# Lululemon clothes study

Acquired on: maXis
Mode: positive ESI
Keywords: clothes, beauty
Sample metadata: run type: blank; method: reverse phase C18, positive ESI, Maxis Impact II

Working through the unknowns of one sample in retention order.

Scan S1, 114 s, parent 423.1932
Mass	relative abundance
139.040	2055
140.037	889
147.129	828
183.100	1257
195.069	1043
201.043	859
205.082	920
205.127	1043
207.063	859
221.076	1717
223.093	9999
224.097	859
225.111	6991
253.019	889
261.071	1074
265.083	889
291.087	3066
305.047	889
Tentative composition C20H32NaO8+. This scan alone may not settle the call. (p = 0.83)

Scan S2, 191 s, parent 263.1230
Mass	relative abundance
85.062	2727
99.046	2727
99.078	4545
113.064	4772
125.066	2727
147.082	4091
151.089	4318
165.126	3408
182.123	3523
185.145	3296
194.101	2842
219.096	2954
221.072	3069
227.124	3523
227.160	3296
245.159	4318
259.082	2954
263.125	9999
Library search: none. No confident formula. By mass alone: 99.046 C5H7O2+.

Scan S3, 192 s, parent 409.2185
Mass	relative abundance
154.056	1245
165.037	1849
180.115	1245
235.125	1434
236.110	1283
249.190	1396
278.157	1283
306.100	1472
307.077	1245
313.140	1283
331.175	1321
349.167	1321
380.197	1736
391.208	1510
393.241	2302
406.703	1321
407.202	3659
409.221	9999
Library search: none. No confident formula. Neutral losses: H2O to 391.208, C6H6 to 331.175.

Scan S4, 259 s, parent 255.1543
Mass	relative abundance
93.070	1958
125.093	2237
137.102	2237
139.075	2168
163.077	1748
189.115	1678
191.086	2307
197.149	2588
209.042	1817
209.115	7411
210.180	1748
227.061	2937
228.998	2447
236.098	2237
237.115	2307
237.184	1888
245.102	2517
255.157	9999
Tentative composition C12H24NaO4+. This scan alone may not settle the call. Much of the strong signal is not assigned to this ion.

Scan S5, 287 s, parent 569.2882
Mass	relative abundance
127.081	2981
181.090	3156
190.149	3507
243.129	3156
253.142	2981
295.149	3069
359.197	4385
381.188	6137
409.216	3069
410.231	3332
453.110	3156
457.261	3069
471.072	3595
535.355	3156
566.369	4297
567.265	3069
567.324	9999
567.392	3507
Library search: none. No confident formula.
